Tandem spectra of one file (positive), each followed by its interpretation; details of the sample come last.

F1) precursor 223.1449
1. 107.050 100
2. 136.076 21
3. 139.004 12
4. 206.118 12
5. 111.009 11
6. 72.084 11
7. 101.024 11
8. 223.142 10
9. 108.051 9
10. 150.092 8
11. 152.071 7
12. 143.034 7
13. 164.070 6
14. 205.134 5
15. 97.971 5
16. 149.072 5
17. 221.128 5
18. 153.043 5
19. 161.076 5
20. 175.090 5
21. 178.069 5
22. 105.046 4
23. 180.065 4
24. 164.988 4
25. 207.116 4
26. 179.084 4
Tentative composition C12H19N2O2+. This spectrum alone may not be enough to confirm it. RT 34 s.
Annotated peaks: 105.046 = C6H5N2+; 107.050 = C7H7O+; 136.076 = C8H10NO+; 149.072 = C8H9N2O+; 150.092 = C9H12NO+; 152.071 = C8H10NO2+; 205.134 = C12H17N2O+; 206.118 = C12H16NO2+

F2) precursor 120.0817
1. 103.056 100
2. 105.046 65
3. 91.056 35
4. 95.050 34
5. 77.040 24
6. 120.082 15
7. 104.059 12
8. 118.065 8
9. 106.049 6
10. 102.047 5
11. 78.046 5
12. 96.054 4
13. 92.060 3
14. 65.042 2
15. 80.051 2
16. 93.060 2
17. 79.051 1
Precursor loses NH3 to 103.056. By mass alone: 118.065 C8H8N+, 103.056 C8H7+, 77.040 C6H5+. RT 37 s.

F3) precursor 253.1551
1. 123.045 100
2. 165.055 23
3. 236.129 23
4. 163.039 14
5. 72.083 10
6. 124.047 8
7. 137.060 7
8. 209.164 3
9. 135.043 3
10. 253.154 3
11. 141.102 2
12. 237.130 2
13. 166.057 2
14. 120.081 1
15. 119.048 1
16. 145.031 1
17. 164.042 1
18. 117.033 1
Likely N-(4-aminobutyl)-3-(3,4-dihydroxyphenyl)propanimidic acid, NCCCCNC(=O)CCc1ccc(O)c(O)c1 (C13H20N2O3, [M+H]+). RT 37 s.
Chance of each structure for C13H20N2O3 [M+H]+: N-(4-aminobutyl)-3-(3,4-dihydroxyphenyl)propanimidic acid, NCCCCNC(=O)CCc1ccc(O)c(O)c1 0.72; something else 0.28
Annotated peaks: 123.045 = C7H7O2+ (piece *Cc1ccc(O)c(O)c1); 137.060 = C8H9O2+ (piece *CCc1ccc(O)c(O)c1); 165.055 = C9H9O3+ (piece *C(=O)CCc1ccc(O)c(O)c1); 236.129 = C13H18NO3+; 253.154 = C13H21N2O3+ (precursor)

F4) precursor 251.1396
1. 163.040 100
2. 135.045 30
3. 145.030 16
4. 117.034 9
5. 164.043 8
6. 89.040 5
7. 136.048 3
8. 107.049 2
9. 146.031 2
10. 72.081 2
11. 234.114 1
Likely Caffeoyl putrescin, NCCCCNC(=O)C=Cc1ccc(O)c(O)c1 (C13H18N2O3, [M+H]+). RT 64 s.
Chance of each structure for C13H18N2O3 [M+H]+: Caffeoyl putrescin, NCCCCNC(=O)C=Cc1ccc(O)c(O)c1 0.88; something else 0.12
Annotated peaks: 89.040 = C7H5+; 117.034 = C8H5O+; 135.045 = C8H7O2+ (piece *C=Cc1ccc(O)c(O)c1); 163.040 = C9H7O3+ caffeoyl acylium

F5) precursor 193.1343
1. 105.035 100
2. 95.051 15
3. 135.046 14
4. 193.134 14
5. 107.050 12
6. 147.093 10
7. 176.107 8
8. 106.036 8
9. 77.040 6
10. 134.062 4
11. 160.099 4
By mass alone: 147.093 C9H11N2+, 107.050 C7H7O+. RT 69 s.

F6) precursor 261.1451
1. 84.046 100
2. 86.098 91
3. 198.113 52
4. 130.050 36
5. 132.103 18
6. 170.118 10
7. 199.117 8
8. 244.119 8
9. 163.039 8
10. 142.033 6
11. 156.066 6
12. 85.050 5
Tentative composition C11H21N2O5+. This spectrum alone may not be enough to confirm it. Much of the strong signal is not assigned to this ion. RT 87 s.

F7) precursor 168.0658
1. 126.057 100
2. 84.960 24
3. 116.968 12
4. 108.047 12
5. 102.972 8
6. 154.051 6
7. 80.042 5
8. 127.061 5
Tentative composition C8H10NO3+. This spectrum alone may not be enough to confirm it. RT 124 s.
Annotated peaks: 126.057 = C6H8NO2+; 154.051 = C7H8NO3+

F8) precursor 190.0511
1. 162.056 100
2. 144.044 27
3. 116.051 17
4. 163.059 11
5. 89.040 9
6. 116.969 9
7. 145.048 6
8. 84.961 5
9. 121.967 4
Tentative composition C10H8NO3+. Another ion of the same compound would help confirm this. RT 132 s.
Annotated peaks: 89.040 = C7H5+; 116.051 = C8H6N+; 162.056 = C9H8NO2+

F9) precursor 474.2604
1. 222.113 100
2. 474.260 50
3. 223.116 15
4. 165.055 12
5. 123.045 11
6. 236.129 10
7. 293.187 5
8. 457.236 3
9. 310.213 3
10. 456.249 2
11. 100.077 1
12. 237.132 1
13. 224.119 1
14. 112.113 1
Likely Di-dihydrocaffeoyl spermidine, O=C(CCc1ccc(O)c(O)c1)NCCCCNCCCNC(=O)CCc1ccc(O)c(O)c1 (C25H35N3O6, [M+H]+). RT 170 s.
Chance of each structure for C25H35N3O6 [M+H]+: Di-dihydrocaffeoyl spermidine, O=C(CCc1ccc(O)c(O)c1)NCCCCNCCCNC(=O)CCc1ccc(O)c(O)c1 0.81; NCCCCN(CCCNC(=O)CCc1ccc(O)c(O)c1)C(=O)CCc1ccc(O)c(O)c1 0.06; NCCCNCCCCN(C(=O)CCc1ccc(O)c(O)c1)C(=O)CCc1ccc(O)c(O)c1 0.03; NCCCN(CCCCNC(=O)CCc1ccc(O)c(O)c1)C(=O)CCc1ccc(O)c(O)c1 0.03; something else 0.07
Annotated peaks: 123.045 = C7H7O2+ (piece *Cc1ccc(O)c(O)c1); 165.055 = C9H9O3+ (piece *C(=O)CCc1ccc(O)c(O)c1); 222.113 = C12H16NO3+ (piece *CCCNC(=O)CCc1ccc(O)c(O)c1); 236.129 = C13H18NO3+ (piece *CCCCNC(=O)CCc1ccc(O)c(O)c1); 293.187 = C16H25N2O3+; 474.260 = C25H36N3O6+ (precursor)

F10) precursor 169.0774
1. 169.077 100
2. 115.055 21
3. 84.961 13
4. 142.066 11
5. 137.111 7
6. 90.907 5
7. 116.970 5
Precursor loses HCN to 142.066. By mass alone: 142.066 C10H8N+, 115.055 C9H7+. RT 171 s.

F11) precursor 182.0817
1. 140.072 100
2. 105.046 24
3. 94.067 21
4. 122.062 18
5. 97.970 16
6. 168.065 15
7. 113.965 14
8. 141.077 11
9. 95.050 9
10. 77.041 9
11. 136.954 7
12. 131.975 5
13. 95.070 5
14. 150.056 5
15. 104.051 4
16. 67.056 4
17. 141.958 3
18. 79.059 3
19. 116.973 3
Tentative composition C9H12NO3+. Another ion of the same compound would help confirm this. RT 172 s.

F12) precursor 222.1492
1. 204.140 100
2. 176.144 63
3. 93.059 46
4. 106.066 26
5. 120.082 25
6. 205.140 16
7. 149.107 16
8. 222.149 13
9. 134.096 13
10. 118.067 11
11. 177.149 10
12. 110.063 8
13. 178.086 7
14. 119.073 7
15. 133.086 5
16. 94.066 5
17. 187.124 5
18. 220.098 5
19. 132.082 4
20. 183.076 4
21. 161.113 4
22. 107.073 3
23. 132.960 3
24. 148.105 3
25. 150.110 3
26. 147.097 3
The ion is C13H20NO2+. This scan alone may not settle the call. RT 178 s.
Annotated peaks: 94.066 = C6H8N+; 106.066 = C7H8N+; 120.082 = C8H10N+; 132.082 = C9H10N+; 176.144 = C12H18N+; 204.140 = C13H18NO+; 222.149 = C13H20NO2+ (precursor)

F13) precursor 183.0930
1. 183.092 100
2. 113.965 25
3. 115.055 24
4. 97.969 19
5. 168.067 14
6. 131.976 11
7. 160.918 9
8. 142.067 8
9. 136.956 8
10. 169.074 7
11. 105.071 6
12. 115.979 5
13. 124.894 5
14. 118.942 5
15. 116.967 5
By mass alone: 142.067 C10H8N+, 115.055 C9H7+, 105.071 C8H9+. RT 185 s.

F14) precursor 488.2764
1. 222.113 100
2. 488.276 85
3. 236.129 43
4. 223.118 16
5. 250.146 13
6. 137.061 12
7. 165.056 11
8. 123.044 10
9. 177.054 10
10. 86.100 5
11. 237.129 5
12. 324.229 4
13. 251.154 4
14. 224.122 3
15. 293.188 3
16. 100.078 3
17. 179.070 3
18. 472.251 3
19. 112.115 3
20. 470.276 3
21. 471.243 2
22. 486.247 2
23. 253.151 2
C26H38N3O6+; most likely C26H37N3O6 as [M+H]+. No structure assigned. RT 186 s.

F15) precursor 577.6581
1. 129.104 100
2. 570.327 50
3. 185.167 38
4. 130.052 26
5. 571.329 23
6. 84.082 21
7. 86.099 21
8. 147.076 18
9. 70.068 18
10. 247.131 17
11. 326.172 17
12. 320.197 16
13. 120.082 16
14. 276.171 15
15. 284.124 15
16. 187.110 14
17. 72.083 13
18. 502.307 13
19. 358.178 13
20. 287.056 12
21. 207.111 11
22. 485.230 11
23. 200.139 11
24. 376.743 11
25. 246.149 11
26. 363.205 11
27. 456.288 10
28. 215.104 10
By mass alone: 120.082 C8H10N+, 84.082 C5H10N+. Commonly read as 120.082 (phenylalanine immonium), 84.082 (lysine or pipecolate immonium), though other structures fit. RT 207 s.

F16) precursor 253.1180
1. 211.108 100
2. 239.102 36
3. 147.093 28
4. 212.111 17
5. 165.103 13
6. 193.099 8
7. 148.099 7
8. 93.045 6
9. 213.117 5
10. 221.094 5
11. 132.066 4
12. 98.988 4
Precursor loses C2H2O to 211.108. By mass alone: 93.045 C5H5N2+. RT 214 s.

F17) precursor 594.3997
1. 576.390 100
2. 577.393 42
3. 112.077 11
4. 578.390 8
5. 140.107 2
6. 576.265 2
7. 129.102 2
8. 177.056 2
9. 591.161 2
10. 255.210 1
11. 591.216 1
Precursor loses H2O to 576.390. By mass alone: 112.077 C6H10NO+. RT 216 s.

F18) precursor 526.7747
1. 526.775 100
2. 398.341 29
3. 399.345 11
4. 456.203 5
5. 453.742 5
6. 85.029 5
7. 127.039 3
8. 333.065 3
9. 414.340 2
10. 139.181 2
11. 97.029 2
By mass alone: 97.029 C5H5O2+, 85.029 C4H5O2+. RT 240 s.

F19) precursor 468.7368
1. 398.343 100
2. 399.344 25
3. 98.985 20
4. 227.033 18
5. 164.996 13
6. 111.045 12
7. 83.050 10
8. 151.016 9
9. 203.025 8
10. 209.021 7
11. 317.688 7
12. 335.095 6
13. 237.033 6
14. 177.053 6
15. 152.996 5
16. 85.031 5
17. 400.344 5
By mass alone: 111.045 C6H7O2+, 83.050 C5H7O+. RT 252 s.

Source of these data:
Source given for the study: food metagenome
MS platform: maXis
Preparation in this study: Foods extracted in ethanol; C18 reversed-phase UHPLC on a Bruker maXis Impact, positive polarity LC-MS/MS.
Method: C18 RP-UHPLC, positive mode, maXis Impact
Extract: ethanol
Material: food
Dose: 1x dilution
Data set: FOOD Project - Plate 1
MassIVE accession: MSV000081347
